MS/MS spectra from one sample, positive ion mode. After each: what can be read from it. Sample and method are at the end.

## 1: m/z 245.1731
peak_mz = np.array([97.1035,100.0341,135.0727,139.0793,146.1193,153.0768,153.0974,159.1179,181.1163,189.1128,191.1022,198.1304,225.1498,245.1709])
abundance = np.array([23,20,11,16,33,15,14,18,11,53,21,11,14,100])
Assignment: Mass differences fit C4H8 to 189.1128. No formula scored well. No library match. Elutes at 5.2 min.

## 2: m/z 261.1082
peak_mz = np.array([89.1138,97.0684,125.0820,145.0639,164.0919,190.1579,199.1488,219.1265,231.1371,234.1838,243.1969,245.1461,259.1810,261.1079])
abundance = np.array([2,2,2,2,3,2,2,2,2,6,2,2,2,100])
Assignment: Ion formula probably C13H18NaO4+. Another ion of the same compound would help confirm this. Elutes at 5.2 min.

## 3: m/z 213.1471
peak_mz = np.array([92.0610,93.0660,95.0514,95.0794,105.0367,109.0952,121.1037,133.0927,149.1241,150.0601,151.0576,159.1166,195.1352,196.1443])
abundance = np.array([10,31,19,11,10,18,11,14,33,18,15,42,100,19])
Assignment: Composition C12H21O3+; not identified further. A better scan would help confirm this. Elutes at 5.2 min.

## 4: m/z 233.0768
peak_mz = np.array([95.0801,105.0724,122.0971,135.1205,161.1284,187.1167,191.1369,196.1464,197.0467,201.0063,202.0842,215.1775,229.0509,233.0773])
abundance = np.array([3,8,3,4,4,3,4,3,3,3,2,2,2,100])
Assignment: Ion formula probably C11H14NaO4+. Another ion of the same compound would help confirm this. Elutes at 5.2 min.

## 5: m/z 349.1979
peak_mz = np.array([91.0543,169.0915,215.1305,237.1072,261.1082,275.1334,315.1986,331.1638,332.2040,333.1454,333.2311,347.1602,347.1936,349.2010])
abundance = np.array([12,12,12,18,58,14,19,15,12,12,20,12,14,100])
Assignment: Ion formula probably C20H29O5+. A better scan would help confirm this. Some main peaks are unassigned, so the spectrum may be mixed. Elutes at 5.2 min.

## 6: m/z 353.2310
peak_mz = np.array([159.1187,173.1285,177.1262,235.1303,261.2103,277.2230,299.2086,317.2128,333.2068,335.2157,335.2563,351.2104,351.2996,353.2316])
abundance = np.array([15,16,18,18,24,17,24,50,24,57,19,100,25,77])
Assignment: Ion formula probably C20H33O5+. Some main peaks are unassigned, so the spectrum may be mixed. Elutes at 5.2 min.

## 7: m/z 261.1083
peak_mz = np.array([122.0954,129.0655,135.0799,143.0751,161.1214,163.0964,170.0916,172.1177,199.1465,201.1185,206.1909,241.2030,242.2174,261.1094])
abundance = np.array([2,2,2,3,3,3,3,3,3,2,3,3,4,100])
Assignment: Ion formula probably C13H18NaO4+. Another ion of the same compound would help confirm this. Elutes at 5.2 min.

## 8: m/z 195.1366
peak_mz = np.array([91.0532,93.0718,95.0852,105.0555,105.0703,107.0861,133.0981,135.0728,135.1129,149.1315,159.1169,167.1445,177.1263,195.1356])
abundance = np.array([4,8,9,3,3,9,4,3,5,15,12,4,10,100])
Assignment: Mass differences fit H2O to 177.1263, 2 H2O to 159.1169, CH2O2 to 149.1315. Small ions: 107.0861 C8H11+, 105.0703 C8H9+. No formula scored well. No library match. Elutes at 5.3 min.

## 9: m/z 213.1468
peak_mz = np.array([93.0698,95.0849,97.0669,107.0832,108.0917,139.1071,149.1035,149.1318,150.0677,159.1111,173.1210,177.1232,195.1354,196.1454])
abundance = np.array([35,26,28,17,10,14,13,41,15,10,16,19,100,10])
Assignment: Ion formula probably C12H21O3+. Elutes at 5.3 min.

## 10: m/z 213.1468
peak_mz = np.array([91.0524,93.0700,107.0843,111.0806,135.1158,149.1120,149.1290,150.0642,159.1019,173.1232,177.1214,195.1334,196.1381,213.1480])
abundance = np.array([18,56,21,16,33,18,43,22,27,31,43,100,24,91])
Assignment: Ion formula probably C12H21O3+. Elutes at 5.3 min.

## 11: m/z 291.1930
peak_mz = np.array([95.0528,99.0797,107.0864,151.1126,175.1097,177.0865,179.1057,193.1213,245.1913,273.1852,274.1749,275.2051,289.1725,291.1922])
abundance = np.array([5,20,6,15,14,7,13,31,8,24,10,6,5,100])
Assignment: Ion formula probably C18H27O3+. Confidence 0.85. Elutes at 5.3 min.
Peaks: 291.1922 = C18H27O3+ precursor; 273.1852 = C18H25O2+ (H2O lost); 245.1913 = C17H25O+ (CH2O2 lost); 193.1213 = C12H17O2+ (C6H10O lost); 179.1057 = C11H15O2+ (C7H12O lost); 151.1126 = C10H15O+ (C8H12O2 lost); 107.0864 = C8H11+ (C10H16O3 lost); 99.0797 = C6H11O+ (C12H16O2 lost)

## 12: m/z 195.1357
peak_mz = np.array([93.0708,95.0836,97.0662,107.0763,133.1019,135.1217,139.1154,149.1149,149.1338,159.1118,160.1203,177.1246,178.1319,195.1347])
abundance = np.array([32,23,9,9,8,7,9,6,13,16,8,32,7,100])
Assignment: Mass differences fit H2O to 177.1246. No formula scored well. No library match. Elutes at 5.3 min.

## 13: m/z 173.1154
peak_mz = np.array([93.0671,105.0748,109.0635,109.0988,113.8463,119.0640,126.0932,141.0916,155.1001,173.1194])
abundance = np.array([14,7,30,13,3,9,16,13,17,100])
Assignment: Ion formula probably C9H17O3+. A better scan would help confirm this. Elutes at 5.3 min.

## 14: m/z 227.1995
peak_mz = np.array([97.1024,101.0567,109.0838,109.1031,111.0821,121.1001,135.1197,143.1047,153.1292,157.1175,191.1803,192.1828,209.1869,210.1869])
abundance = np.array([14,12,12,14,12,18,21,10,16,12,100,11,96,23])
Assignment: Composition C14H27O2+; not identified further. A better scan would help confirm this. Elutes at 5.3 min.

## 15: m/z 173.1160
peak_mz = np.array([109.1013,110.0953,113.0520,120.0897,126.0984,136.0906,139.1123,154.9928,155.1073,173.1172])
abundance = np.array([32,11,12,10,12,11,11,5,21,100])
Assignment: Likely formula C9H16O3 ([M+H]+, ion C9H17O3+). Elutes at 5.3 min.

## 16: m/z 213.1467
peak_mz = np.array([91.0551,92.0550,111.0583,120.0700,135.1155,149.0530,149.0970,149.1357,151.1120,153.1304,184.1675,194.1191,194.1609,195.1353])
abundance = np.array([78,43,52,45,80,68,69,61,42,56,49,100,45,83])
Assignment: Ion formula probably C12H21O3+. Elutes at 5.4 min.

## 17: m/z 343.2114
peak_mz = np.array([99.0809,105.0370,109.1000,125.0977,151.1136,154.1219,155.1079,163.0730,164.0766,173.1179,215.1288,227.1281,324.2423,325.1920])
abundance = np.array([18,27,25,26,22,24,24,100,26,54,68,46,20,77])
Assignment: Small ions: 151.1136 C10H15O+, 125.0977 C8H13O+. No formula scored well. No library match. Elutes at 5.4 min.

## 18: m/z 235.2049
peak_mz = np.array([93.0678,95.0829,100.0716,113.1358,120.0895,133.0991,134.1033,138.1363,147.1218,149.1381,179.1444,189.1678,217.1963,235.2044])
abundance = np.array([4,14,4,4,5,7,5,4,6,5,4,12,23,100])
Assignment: Composition C16H27O+; not identified further. Elutes at 5.5 min.

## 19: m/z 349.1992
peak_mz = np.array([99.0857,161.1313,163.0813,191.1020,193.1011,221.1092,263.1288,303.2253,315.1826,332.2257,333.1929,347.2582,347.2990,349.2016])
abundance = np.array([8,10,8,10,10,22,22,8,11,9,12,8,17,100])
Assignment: Ion formula probably C18H30NaO5+. Another ion of the same compound would help confirm this. Elutes at 5.5 min.

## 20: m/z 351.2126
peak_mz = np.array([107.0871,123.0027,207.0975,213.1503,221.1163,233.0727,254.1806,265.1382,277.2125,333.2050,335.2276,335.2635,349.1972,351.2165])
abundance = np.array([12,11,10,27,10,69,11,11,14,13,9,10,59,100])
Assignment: Ion formula probably C20H31O5+. A better scan would help confirm this. Some main peaks are unassigned, so the spectrum may be mixed. Elutes at 5.6 min.

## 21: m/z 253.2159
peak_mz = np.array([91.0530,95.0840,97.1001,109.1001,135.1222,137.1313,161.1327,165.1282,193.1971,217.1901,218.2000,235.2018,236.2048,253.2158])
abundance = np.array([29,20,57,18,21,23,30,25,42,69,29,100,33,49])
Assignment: Ion formula probably C16H29O2+. Elutes at 5.6 min.

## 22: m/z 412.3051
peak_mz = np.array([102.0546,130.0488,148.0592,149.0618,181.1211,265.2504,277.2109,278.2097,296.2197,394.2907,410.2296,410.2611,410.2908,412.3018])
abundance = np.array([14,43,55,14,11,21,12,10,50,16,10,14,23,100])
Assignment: Likely formula C23H41NO5 ([M+H]+, ion C23H42NO5+). Confidence 0.80. Elutes at 5.6 min.
Peaks: 412.3018 = C23H42NO5+ precursor; 296.2197 = C17H30NO3+ (C6H12O2 lost); 278.2097 = C17H28NO2+ (C6H14O3 lost); 265.2504 = C18H33O+ (C5H9NO4 lost); 181.1211 = C11H17O2+; 148.0592 = C5H10NO4+; 130.0488 = C5H8NO3+; 102.0546 = C4H8NO2+

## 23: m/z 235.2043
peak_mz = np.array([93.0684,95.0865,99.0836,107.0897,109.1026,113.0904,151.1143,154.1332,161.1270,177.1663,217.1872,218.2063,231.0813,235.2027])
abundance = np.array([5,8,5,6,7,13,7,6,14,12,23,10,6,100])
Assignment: Small ions: 95.0865 C7H11+. No formula scored well. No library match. Elutes at 5.6 min.

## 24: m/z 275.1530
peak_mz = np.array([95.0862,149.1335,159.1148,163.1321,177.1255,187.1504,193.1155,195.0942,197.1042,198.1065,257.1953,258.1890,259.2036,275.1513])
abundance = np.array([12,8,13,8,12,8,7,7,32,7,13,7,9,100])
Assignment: Small ions: 149.1335 C11H17+, 95.0862 C7H11+. No formula scored well. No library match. Elutes at 5.6 min.

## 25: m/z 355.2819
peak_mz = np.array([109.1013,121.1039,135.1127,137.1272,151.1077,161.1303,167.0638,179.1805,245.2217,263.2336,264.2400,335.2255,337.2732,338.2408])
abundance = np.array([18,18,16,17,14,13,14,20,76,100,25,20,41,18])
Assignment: Composition C21H39O4+; not identified further. Some main peaks are unassigned, so the spectrum may be mixed. Elutes at 5.7 min.

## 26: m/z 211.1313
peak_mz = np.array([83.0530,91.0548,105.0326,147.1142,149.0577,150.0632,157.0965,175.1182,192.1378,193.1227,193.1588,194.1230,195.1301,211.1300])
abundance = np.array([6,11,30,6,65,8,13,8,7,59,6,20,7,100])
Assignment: Mass differences fit H2O to 193.1227. Small ions: 91.0548 C7H7+. No formula scored well. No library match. Elutes at 5.7 min.

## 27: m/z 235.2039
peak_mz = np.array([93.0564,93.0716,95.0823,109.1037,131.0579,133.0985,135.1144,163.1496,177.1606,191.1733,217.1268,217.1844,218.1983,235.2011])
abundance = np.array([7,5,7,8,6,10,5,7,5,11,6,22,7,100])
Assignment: Small ions: 163.1496 C12H19+. No formula scored well. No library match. Elutes at 5.7 min.

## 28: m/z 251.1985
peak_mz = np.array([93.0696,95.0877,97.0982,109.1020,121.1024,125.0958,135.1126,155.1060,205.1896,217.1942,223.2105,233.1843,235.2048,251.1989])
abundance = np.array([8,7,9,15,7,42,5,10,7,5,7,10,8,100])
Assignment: Ion formula probably C16H27O2+. Confidence 0.85. Elutes at 5.7 min.
Peaks: 251.1989 = C16H27O2+ precursor; 155.1060 = C9H15O2+ (C7H12 lost); 125.0958 = C8H13O+ (C8H14O lost); 121.1024 = C9H13+ (C7H14O2 lost); 109.1020 = C8H13+ (C8H14O2 lost); 93.0696 = C7H9+ (C9H18O2 lost)

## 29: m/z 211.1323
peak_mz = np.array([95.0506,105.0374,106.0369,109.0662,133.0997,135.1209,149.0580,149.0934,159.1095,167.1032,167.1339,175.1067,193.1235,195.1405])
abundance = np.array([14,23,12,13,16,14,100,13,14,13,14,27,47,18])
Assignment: Mass differences fit H2O to 193.1235. Ranked ion formulas (unconfirmed): C12H19O3+ 0.75. If right, neutral C12H18O3, [M+H]+. Under C12H19O3+: fragments: 193.1235 C12H17O2+, 149.0580 C9H9O2+, 133.0997 C10H13+, 109.0662 C7H9O+, 95.0506 C6H7O+. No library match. Elutes at 5.7 min.

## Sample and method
Organism or sample type: Homo sapiens
MS platform: maXis
Treatment: decomposition of donor body outdoors
Method: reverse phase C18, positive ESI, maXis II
Extract: 80% methanol
Clinical group: deceased
Material: skin swab
Dataset: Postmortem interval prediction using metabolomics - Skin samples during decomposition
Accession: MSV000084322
